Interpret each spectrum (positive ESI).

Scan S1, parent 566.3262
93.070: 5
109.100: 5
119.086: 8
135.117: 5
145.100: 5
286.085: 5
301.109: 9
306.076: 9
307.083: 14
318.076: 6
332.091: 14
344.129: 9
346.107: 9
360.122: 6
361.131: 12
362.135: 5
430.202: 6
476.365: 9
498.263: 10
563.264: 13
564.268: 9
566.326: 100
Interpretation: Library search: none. No confident formula. Mass differences fit C5H8 to 498.263. By mass alone: 135.117 C10H15+, 119.086 C9H11+, 93.070 C7H9+. RT = 17.0 min

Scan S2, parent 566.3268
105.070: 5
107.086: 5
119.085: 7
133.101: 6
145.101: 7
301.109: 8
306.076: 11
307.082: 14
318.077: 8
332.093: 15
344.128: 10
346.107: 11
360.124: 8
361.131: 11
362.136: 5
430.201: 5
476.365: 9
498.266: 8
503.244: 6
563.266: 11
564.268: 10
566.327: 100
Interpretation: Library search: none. No confident formula. Mass differences fit C5H8 to 498.266. By mass alone: 145.101 C11H13+, 133.101 C10H13+, 119.085 C9H11+, 107.086 C8H11+, 105.070 C8H9+. RT = 17.0 min

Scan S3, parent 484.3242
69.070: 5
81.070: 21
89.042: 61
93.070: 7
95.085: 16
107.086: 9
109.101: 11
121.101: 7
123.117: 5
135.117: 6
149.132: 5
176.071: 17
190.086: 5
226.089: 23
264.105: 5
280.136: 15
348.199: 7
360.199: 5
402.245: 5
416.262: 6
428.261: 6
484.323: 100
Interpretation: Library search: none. Tentative formulas, best first: C30H46NO2S+ (100% of fragment height). By mass alone: 149.132 C11H17+, 135.117 C10H15+, 123.117 C9H15+, 121.101 C9H13+, 109.101 C8H13+, 107.086 C8H11+, 95.085 C7H11+, 93.070 C7H9+, 81.070 C6H9+, 69.070 C5H9+. RT = 17.1 min

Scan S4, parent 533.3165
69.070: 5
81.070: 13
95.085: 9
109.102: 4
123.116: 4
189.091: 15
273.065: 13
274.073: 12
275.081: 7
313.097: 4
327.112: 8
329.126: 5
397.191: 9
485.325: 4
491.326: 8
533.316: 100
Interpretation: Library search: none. No confident formula. By mass alone: 123.116 C9H15+, 109.102 C8H13+, 95.085 C7H11+, 81.070 C6H9+, 69.070 C5H9+. RT = 17.3 min

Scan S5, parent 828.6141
184.073: 100 = C5H15NO4P+
185.076: 5
350.164: 3
485.281: 4
555.359: 21
556.360: 8
810.600: 3
825.628: 15
826.632: 14
828.613: 30 = C46H87NO9P+ (precursor)
Interpretation: Likely the lipid PC 38:3;O (C46H86NO9P, [M+H]+). Estimated probability 0.71. RT = 17.3 min

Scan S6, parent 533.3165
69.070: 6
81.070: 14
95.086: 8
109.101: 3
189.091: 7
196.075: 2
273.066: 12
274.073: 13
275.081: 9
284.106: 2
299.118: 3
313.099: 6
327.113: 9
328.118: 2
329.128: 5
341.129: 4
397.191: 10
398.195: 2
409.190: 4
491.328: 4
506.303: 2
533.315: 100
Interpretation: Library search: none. Tentative formulas, best first: C36H41N2O2+ (93% of fragment height). Mass differences fit HCN to 506.303. By mass alone: 109.101 C8H13+, 95.086 C7H11+, 81.070 C6H9+, 69.070 C5H9+. RT = 17.3 min

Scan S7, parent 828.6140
184.073: 100 = C5H15NO4P+
185.077: 6
485.282: 3
555.358: 25
556.362: 9
810.600: 3
825.628: 8
826.630: 7
828.613: 23 = C46H87NO9P+ (precursor)
Interpretation: Likely the lipid PC 38:3;O (C46H86NO9P, [M+H]+). Estimated probability 0.71. RT = 17.3 min

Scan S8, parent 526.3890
81.070: 9 = C6H9+
95.086: 10 = C7H11+
109.102: 7 = C8H13+
242.118: 13 = C15H16NO2+
246.150: 6 = C15H20NO2+
258.148: 6 = C16H20NO2+
272.166: 8 = C17H22NO2+
298.181: 12 = C19H24NO2+
311.187: 13
312.196: 42 = C20H26NO2+
313.202: 20
314.210: 14 = C20H28NO2+
326.211: 6 = C21H28NO2+
450.337: 7 = C30H44NO2+ loss of C3H8O2
462.337: 40 = C31H44NO2+ loss of C2H8O2
463.341: 13
464.353: 34 = C31H46NO2+ loss of C2H6O2
465.355: 11
494.363: 100 = C32H48NO3+ loss of CH4O
495.367: 37
496.368: 7
526.390: 45 = C33H52NO4+ (precursor)
Interpretation: Ion formula probably C33H52NO4+. Estimated probability 0.79. RT = 17.4 min

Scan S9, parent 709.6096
70.065: 14 = C4H8N+
115.087: 100 = C5H11N2O+
116.071: 22 = C5H10NO2+
133.097: 9 = C5H13N2O2+
159.077: 5 = C6H11N2O3+
379.331: 7 = C23H43N2O2+
380.317: 12 = C23H42NO3+
397.343: 6 = C23H45N2O3+
709.609: 50 = C42H81N2O6+ (precursor)
Interpretation: Ion formula probably C42H81N2O6+. Estimated probability 0.65. RT = 17.4 min.
Chance of each structure for C42H80N2O6 [M+H]+: CCCCCCCCCCCCCCCC(CC(=O)NC(CCCN)C(=O)O)OC(=O)CC(O)CCCCCCCC1CC1CCCCCC (44%); not listed (56%)

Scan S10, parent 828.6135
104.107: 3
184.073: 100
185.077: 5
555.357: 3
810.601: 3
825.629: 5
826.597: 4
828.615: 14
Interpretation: Ion formula probably C44H88NNaO9P+. Another ion of the same compound would help confirm this. Estimated probability 0.51. RT = 17.4 min

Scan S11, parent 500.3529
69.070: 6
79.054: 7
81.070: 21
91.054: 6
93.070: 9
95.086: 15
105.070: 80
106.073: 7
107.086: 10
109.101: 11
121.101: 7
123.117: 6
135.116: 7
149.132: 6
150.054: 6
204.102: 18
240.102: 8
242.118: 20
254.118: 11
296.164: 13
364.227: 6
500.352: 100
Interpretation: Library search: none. Tentative formulas, best first: C34H46NO2+ (96% of fragment height). By mass alone: 149.132 C11H17+, 135.116 C10H15+, 123.117 C9H15+, 121.101 C9H13+, 109.101 C8H13+, 107.086 C8H11+, 105.070 C8H9+, 95.086 C7H11+, 93.070 C7H9+, 91.054 C7H7+, 81.070 C6H9+, 79.054 C6H7+, 69.070 C5H9+. RT = 17.5 min

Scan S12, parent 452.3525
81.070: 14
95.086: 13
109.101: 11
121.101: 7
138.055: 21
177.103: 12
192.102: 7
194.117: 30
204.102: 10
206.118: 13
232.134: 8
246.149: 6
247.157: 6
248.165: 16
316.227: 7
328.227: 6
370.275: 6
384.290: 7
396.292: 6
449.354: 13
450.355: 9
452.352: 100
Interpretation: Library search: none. Tentative formulas, best first: C30H46NO2+ (84% of fragment height). Assuming C30H46NO2+: peaks explained: 396.292 C26H38NO2+, 384.290 C25H38NO2+, 370.275 C24H36NO2+, 328.227 C21H30NO2+, 316.227 C20H30NO2+, 248.165 C15H22NO2+, 246.149 C15H20NO2+, 232.134 C14H18NO2+, 206.118 C12H16NO2+, 204.102 C12H14NO2+, 194.117 C11H16NO2+, 192.102 C11H14NO2+, 138.055 C7H8NO2+, 121.101 C9H13+, 109.101 C8H13+, 95.086 C7H11+, 81.070 C6H9+. Mass differences fit C4H8 to 396.292, C5H8 to 384.290. RT = 17.5 min

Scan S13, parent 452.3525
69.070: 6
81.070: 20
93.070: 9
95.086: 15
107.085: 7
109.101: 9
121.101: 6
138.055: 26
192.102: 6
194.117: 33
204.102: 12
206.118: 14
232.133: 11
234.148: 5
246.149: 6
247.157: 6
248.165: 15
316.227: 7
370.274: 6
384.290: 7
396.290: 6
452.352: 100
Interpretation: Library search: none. Tentative formulas, best first: C30H46NO2+ (100% of fragment height). Assuming C30H46NO2+: peaks explained: 396.290 C26H38NO2+, 384.290 C25H38NO2+, 370.274 C24H36NO2+, 316.227 C20H30NO2+, 248.165 C15H22NO2+, 246.149 C15H20NO2+, 234.148 C14H20NO2+, 232.133 C14H18NO2+, 206.118 C12H16NO2+, 204.102 C12H14NO2+, 194.117 C11H16NO2+, 192.102 C11H14NO2+, 138.055 C7H8NO2+, 121.101 C9H13+, 109.101 C8H13+, 107.085 C8H11+, 95.086 C7H11+, 93.070 C7H9+, 81.070 C6H9+, 69.070 C5H9+. Mass differences fit C4H8 to 396.290, C5H8 to 384.290. RT = 17.6 min

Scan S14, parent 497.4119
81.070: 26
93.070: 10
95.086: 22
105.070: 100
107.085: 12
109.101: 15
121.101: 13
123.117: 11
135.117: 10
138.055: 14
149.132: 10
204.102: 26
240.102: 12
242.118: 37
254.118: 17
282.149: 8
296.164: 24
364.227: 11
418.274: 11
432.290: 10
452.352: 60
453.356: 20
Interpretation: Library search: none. Tentative formulas, best first: C32H53N2O2+ (78% of fragment height). Mass differences fit C2H7N to 452.352. By mass alone: 149.132 C11H17+, 135.117 C10H15+, 123.117 C9H15+, 121.101 C9H13+, 109.101 C8H13+, 107.085 C8H11+, 105.070 C8H9+, 95.086 C7H11+, 93.070 C7H9+, 81.070 C6H9+. RT = 17.6 min

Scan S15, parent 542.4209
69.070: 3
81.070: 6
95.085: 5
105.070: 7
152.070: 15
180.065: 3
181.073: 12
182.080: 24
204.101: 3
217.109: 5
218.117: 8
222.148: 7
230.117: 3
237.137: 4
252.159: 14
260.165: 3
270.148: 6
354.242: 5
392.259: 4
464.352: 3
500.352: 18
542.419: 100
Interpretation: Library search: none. No confident formula. By mass alone: 105.070 C8H9+, 95.085 C7H11+, 81.070 C6H9+, 69.070 C5H9+. RT = 17.6 min

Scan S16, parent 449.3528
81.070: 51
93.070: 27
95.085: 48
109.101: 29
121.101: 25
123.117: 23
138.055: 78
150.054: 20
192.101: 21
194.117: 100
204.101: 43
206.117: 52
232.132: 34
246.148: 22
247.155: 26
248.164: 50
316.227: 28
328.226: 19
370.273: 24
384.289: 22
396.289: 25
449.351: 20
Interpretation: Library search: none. No confident formula. By mass alone: 123.117 C9H15+, 121.101 C9H13+, 109.101 C8H13+, 95.085 C7H11+, 93.070 C7H9+, 81.070 C6H9+. RT = 17.6 min

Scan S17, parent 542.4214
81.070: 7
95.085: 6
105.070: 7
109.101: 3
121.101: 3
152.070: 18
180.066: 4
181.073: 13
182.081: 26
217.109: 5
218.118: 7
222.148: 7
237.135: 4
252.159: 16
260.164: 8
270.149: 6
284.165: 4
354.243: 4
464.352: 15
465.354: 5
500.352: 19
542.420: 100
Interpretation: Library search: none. No confident formula. By mass alone: 121.101 C9H13+, 109.101 C8H13+, 105.070 C8H9+, 95.085 C7H11+, 81.070 C6H9+. RT = 17.6 min

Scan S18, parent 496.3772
81.070: 26 = C6H9+
93.070: 7 = C7H9+
95.086: 17 = C7H11+
105.070: 53 = C8H9+
107.086: 9 = C8H11+
109.102: 15 = C8H13+
123.116: 8 = C9H15+
135.116: 7 = C10H15+
138.055: 13 = C7H8NO2+
192.102: 7 = C11H14NO2+
194.118: 14 = C11H16NO2+
204.102: 16 = C12H14NO2+
206.119: 8 = C12H16NO2+
232.133: 7 = C14H18NO2+
242.117: 28 = C15H16NO2+
248.165: 7 = C15H22NO2+
254.117: 8 = C16H16NO2+
296.165: 13 = C19H22NO2+
452.353: 100 = C30H46NO2+ loss of C2H4O
453.355: 28
494.363: 7
496.380: 9 = C32H50NO3+ (precursor)
Interpretation: Ion formula probably C32H50NO3+. Estimated probability 0.63. RT = 17.7 min

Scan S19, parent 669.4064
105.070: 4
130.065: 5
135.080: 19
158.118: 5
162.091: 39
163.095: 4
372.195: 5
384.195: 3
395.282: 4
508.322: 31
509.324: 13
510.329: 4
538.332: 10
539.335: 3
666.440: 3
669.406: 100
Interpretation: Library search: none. No confident formula. By mass alone: 130.065 C9H8N+, 105.070 C8H9+. RT = 17.8 min

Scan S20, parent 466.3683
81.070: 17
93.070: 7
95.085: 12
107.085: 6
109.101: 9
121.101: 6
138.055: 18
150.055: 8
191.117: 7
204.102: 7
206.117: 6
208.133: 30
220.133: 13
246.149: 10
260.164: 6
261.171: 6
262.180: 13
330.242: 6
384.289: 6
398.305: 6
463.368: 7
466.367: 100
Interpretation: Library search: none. Tentative formulas, best first: C31H48NO2+ (91% of fragment height). Assuming C31H48NO2+: fragments: 398.305 C26H40NO2+, 384.289 C25H38NO2+, 330.242 C21H32NO2+, 262.180 C16H24NO2+, 260.164 C16H22NO2+, 246.149 C15H20NO2+, 220.133 C13H18NO2+, 208.133 C12H18NO2+, 206.117 C12H16NO2+, 204.102 C12H14NO2+, 150.055 C8H8NO2+, 138.055 C7H8NO2+, 121.101 C9H13+, 109.101 C8H13+, 107.085 C8H11+, 95.085 C7H11+, 93.070 C7H9+, 81.070 C6H9+. Mass differences fit C5H8 to 398.305. RT = 17.9 min

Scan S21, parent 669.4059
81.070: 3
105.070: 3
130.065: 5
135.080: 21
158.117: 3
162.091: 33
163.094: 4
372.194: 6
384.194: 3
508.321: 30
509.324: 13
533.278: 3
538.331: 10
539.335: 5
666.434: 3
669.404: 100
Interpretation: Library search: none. No confident formula. By mass alone: 130.065 C9H8N+, 105.070 C8H9+, 81.070 C6H9+. RT = 17.9 min

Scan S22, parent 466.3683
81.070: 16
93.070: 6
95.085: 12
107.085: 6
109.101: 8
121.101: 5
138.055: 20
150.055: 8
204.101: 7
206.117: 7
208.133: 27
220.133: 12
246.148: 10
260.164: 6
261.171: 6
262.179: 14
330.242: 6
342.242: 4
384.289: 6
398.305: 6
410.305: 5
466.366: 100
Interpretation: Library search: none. Tentative formulas, best first: C31H48NO2+ (100% of fragment height). Assuming C31H48NO2+: main product ions: 410.305 C27H40NO2+, 398.305 C26H40NO2+, 384.289 C25H38NO2+, 342.242 C22H32NO2+, 330.242 C21H32NO2+, 262.179 C16H24NO2+, 260.164 C16H22NO2+, 246.148 C15H20NO2+, 220.133 C13H18NO2+, 208.133 C12H18NO2+, 206.117 C12H16NO2+, 204.101 C12H14NO2+, 150.055 C8H8NO2+, 138.055 C7H8NO2+, 121.101 C9H13+, 109.101 C8H13+, 107.085 C8H11+, 95.085 C7H11+, 93.070 C7H9+, 81.070 C6H9+. Mass differences fit C4H8 to 410.305, C5H8 to 398.305. RT = 17.9 min

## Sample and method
Sample origin: Ircinia (sponge)
Material: frozen sponge tissue
Method: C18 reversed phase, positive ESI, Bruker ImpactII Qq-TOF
Extract: dichloromethane-methanol (1:1)
Setting: Solomon Islands
Title: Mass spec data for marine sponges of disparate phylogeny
